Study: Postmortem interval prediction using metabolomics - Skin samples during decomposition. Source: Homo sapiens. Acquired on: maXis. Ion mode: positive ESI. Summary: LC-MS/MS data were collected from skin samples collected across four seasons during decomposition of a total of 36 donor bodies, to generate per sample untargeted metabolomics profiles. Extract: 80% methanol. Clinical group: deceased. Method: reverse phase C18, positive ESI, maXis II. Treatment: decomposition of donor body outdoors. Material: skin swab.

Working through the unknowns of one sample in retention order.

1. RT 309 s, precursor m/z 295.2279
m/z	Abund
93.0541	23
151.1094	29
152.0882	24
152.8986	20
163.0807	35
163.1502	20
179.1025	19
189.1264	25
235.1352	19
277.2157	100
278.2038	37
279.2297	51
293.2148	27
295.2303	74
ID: Composition C18H31O3+; not identified further. This scan alone may not settle the call. Much of the strong signal is not assigned to this ion.

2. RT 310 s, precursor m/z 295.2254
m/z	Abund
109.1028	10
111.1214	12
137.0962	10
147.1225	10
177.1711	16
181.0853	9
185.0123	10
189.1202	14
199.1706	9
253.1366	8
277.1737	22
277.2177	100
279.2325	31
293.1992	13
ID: Composition C18H31O3+; not identified further.

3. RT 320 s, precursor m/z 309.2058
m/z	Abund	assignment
107.0847	12	C8H11+
113.0662	11
163.0659	9
176.1140	9
191.1225	11
193.1217	37	C12H17O2+
207.1382	12	C13H19O2+
264.2038	15
273.1985	12
291.1976	100	C18H27O3+ (H2O lost)
292.1880	24
293.1717	10	C17H25O4+ (CH4 lost)
293.2142	29
309.2069	51	C18H29O4+ precursor
ID: Ion formula probably C18H29O4+. Confidence 0.75.
Structure candidates for C18H28O4 [M+H]+, most likely first: C=CCC1OC2OC3(C)CCC4C(C)CCC(C1C)C24OO3 (44%); CC1C(C)C2OC1C1C3OC(C21)C(C1(O)CCCC1)C3CO (6%); something else (50%)

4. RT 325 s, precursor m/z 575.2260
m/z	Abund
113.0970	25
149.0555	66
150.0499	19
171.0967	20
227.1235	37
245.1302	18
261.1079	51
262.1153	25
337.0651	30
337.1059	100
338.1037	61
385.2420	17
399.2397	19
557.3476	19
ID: Ion formula probably C31H36NaO9+. This scan alone may not settle the call.

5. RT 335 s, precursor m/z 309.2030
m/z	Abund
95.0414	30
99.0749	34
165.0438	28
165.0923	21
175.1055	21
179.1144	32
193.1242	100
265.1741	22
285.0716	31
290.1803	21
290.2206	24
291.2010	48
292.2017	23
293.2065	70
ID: Ion formula probably C18H29O4+. This scan alone may not settle the call. Much of the strong signal is not assigned to this ion.

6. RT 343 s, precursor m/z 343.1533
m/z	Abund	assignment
105.0365	18
117.0950	5
139.1129	4	C9H15O+
149.0382	6
149.0612	17	C9H9O2+
163.0756	100	C10H11O2+
164.0824	19
165.0832	4
177.0937	11
207.1327	5
207.1875	4
325.3031	4
341.0745	5
341.2200	4
ID: [M+H]+ of C20H22O5; best candidate, uncertain: Di(propylene glycol) dibenzoate, CC(COCC(C)OC(=O)c1ccccc1)OC(=O)c1ccccc1. Confidence 0.52.
Structure candidates for C20H22O5 [M+H]+, most likely first: Di(propylene glycol) dibenzoate, CC(COCC(C)OC(=O)c1ccccc1)OC(=O)c1ccccc1 (52%); 2-(2-benzoyloxypropoxy)propyl benzoate, CC(COC(=O)c1ccccc1)OCC(C)OC(=O)c1ccccc1 (5%); something else (43%)

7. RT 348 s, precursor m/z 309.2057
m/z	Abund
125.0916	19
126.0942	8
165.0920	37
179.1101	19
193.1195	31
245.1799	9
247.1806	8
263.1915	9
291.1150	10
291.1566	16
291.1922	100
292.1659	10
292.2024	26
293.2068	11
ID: Ion formula probably C18H29O4+. This scan alone may not settle the call.

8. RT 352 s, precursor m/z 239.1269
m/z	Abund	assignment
91.0507	11
105.0361	19
109.1092	6
117.0932	5
163.0771	100	C10H11O2+ (C3H8O2 lost)
164.0816	7
175.1072	7
189.0728	7
205.2140	4
223.1702	8
ID: Ion C13H19O4+, likely [M+H]+ of C13H18O4; structure open. Likely class: Benzene and substituted derivatives. This scan alone may not settle the call. Confidence 0.93.
Structure candidates for C13H18O4 [M+H]+, most likely first: 1-(2-hydroxypropoxy)propan-2-yl benzoate, CC(O)COCC(C)OC(=O)c1ccccc1 (17%); 1-(1-hydroxypropan-2-yloxy)propan-2-yl benzoate, CC(CO)OCC(C)OC(=O)c1ccccc1 (8%); 2-(2-hydroxypropoxy)propyl benzoate, CC(O)COC(C)COC(=O)c1ccccc1 (8%); 3-(3-hydroxypropoxy)propyl benzoate, O=C(OCCCOCCCO)c1ccccc1 (5%); 2-(1-hydroxypropan-2-yloxy)propyl benzoate, CC(CO)OC(C)COC(=O)c1ccccc1 (4%); something else (58%)

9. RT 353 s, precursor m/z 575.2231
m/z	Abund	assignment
109.0702	4
261.1066	29
262.1235	5
293.2209	5
301.2316	6
311.2161	4
337.1053	100
337.2434	5
338.1112	21
343.6562	5
365.0887	4
365.1336	23	C20H22NaO5+
366.1291	8
403.1465	4
ID: Ion C31H36NaO9+, likely [M+Na]+ of C31H36O9; structure open. This scan alone may not settle the call. Confidence 0.72.

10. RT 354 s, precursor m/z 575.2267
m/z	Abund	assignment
121.0695	5
261.1137	55	C15H17O4+
263.1054	7
281.2461	6
315.2050	5
319.2352	8
337.0111	6
337.1053	100
337.2321	5
338.1125	32
363.1062	5
365.1365	27
415.1800	7	C23H27O7+
573.2108	9
ID: Ion formula probably C31H36NaO9+. This scan alone may not settle the call. Confidence 0.73.

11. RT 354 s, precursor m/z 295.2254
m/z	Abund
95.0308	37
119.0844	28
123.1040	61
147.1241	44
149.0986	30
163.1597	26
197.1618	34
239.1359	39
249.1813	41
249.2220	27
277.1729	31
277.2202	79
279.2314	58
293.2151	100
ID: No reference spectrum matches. No confident formula. Precursor loses CH2O2 to 249.2220. Low-mass fragments fit 147.1241 C5H15N4O+.

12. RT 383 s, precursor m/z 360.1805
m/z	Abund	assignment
85.1015	6	C6H13+
89.0619	8
105.0364	17
124.1256	9
163.0361	10
163.0761	100	C10H11O2+
164.0563	5	C5H10NO5+
164.0781	34
178.0987	5
179.0499	7	C13H7O+
197.0186	8
268.2791	5
343.1602	15
353.1997	5
ID: Ion formula probably C20H26NO5+. Confidence 0.84.

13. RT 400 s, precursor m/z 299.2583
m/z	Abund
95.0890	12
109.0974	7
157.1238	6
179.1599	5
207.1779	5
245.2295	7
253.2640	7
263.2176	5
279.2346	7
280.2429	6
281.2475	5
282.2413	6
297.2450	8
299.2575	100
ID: Ion formula probably C18H35O3+.

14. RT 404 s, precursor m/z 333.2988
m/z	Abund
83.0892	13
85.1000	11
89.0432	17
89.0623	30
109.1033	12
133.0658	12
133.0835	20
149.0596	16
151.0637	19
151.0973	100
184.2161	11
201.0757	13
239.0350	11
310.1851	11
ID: Ion C19H41O4+, likely [M+H]+ of C19H40O4; structure open.

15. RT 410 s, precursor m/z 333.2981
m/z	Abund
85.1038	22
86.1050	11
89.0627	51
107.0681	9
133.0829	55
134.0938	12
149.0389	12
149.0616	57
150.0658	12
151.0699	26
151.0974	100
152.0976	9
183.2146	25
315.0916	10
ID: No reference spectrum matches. No confident formula.
